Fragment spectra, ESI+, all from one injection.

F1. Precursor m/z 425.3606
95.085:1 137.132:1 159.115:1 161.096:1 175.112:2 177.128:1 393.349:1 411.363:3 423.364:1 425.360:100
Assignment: Composition C24H50NaO4+; not identified further. This ion alone may not settle the call. RT 505 s.

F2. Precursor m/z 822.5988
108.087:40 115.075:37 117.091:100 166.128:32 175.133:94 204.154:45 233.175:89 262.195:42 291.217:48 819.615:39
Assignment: Best ion formula, uncertain: C47H85NO8P+. RT 518 s.
Fragment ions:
- m/z 115.075 C6H11O2+
- m/z 117.091 C6H13O2+
- m/z 175.133 C9H19O3+
- m/z 233.175 C12H25O4+
- m/z 291.217 C15H31O5+

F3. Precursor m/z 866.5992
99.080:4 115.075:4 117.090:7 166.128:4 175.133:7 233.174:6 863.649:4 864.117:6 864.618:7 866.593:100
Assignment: Small ions: 115.075 C6H11O2+. RT 511 s.

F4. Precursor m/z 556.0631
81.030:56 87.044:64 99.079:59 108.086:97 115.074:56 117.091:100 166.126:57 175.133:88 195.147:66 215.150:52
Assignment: Small ions: 117.091 C6H13O2+, 87.044 C4H7O2+. RT 519 s.

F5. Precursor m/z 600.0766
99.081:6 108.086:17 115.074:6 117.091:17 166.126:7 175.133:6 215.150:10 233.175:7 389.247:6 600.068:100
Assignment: Small ions: 117.091 C6H13O2+, 99.081 C6H11O+. RT 510 s.

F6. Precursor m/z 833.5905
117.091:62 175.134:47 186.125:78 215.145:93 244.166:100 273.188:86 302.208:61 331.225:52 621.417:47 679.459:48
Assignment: Small ions: 117.091 C6H13O2+. RT 517 s.

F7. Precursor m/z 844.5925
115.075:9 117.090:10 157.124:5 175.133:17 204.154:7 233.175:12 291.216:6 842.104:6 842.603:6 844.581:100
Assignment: Small ions: 115.075 C6H11O2+. RT 515 s.

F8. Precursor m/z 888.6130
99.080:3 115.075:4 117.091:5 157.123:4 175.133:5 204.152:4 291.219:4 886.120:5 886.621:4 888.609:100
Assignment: Small ions: 157.123 C9H17O2+, 99.080 C6H11O+. RT 508 s.

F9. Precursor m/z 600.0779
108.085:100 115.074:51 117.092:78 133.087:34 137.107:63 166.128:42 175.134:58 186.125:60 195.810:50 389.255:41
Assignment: Small ions: 137.107 C8H13N2+. RT 509 s.

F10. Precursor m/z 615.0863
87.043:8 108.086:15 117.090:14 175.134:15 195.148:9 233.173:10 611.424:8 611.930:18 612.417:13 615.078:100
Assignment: No annotation. RT 507 s.

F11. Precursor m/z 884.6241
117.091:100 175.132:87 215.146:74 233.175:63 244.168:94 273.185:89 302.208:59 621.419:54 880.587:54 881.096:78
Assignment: Small ions: 117.091 C6H13O2+. RT 524 s.

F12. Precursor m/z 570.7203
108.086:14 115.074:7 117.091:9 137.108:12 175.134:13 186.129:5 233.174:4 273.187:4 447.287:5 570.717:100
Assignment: Small ions: 137.108 C8H13N2+, 117.091 C6H13O2+. RT 518 s.

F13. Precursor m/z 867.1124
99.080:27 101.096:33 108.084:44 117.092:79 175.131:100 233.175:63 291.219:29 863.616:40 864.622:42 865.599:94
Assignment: Small ions: 99.080 C6H11O+. RT 510 s.

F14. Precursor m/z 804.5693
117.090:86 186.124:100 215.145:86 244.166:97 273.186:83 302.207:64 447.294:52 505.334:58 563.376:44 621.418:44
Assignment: No confident match or formula. RT 507 s.

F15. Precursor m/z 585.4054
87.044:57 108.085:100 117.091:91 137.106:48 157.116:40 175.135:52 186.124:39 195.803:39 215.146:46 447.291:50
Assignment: Small ions: 117.091 C6H13O2+, 87.044 C4H7O2+. RT 513 s.

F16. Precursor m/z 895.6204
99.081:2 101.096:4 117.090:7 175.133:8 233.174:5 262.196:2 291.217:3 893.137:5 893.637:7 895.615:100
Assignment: Small ions: 101.096 C6H13O+, 99.081 C6H11O+. RT 522 s.

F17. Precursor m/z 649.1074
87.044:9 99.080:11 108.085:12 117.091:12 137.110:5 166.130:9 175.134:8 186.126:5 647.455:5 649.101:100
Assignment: Small ions: 117.091 C6H13O2+, 87.044 C4H7O2+. RT 514 s.

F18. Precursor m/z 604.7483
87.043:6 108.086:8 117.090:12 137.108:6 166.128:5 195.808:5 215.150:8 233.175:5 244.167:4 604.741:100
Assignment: Small ions: 137.108 C8H13N2+, 87.043 C4H7O2+. RT 523 s.

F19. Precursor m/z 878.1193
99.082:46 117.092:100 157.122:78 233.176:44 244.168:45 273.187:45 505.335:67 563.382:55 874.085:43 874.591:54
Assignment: Small ions: 157.122 C9H17O2+. RT 512 s.

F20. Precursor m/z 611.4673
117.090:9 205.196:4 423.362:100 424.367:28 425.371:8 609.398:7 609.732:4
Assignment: C39H63O5+; most likely C39H62O5 as [M+H]+. No structure assigned. Class: Prenol lipids. RT 513 s.
Fragment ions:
- m/z 117.090 C6H13O2+
- m/z 423.362 C30H47O+

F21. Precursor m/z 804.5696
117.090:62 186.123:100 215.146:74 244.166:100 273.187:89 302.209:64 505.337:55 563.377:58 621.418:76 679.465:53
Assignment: No annotation. RT 506 s.

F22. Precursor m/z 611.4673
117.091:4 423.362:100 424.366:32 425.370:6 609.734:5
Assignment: C39H63O5+; most likely C39H62O5 as [M+H]+. No structure assigned. Class: Prenol lipids. A better scan would help confirm this. RT 512 s.
Fragment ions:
- m/z 117.091 C6H13O2+
- m/z 423.362 C30H47O+

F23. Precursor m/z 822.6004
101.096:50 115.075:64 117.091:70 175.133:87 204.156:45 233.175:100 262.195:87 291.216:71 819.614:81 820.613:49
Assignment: Best ion formula, uncertain: C47H85NO8P+. A better scan would help confirm this. RT 516 s.

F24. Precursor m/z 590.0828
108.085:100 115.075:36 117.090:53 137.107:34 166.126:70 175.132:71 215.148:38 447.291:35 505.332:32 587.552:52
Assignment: Small ions: 137.107 C8H13N2+, 115.075 C6H11O2+. RT 524 s.

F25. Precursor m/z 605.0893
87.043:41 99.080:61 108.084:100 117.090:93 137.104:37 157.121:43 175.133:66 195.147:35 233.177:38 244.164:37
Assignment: Small ions: 99.080 C6H11O+, 87.043 C4H7O2+. RT 521 s.

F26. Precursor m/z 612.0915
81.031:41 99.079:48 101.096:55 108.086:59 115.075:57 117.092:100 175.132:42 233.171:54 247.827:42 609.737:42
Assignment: Small ions: 115.075 C6H11O2+, 101.096 C6H13O+. RT 520 s.

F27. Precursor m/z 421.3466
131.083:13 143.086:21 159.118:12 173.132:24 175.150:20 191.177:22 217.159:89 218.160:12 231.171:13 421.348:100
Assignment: Best ion formula, uncertain: C30H45O+. RT 508 s.

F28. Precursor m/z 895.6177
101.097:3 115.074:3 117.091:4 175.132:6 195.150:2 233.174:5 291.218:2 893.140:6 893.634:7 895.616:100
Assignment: Small ions: 117.091 C6H13O2+, 101.097 C6H13O+. RT 523 s.

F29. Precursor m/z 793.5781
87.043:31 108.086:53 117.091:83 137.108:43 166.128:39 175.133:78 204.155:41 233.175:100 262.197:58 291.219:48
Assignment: Small ions: 117.091 C6H13O2+, 87.043 C4H7O2+. RT 507 s.

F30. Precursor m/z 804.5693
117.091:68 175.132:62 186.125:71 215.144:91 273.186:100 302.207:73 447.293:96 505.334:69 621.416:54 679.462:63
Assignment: Small ions: 117.091 C6H13O2+. RT 506 s.

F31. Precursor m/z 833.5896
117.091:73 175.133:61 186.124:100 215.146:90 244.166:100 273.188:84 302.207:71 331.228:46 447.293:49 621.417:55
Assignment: Small ions: 117.091 C6H13O2+. RT 517 s.

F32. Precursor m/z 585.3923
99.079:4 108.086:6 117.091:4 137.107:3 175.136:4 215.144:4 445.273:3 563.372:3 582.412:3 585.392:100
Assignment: Small ions: 137.107 C8H13N2+, 117.091 C6H13O2+. RT 515 s.

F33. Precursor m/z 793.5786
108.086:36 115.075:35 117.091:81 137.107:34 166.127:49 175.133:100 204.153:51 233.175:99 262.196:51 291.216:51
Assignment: Small ions: 137.107 C8H13N2+, 117.091 C6H13O2+, 115.075 C6H11O2+. RT 508 s.

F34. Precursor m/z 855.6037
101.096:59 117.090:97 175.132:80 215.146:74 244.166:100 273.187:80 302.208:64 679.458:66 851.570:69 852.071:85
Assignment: Not annotated. RT 513 s.
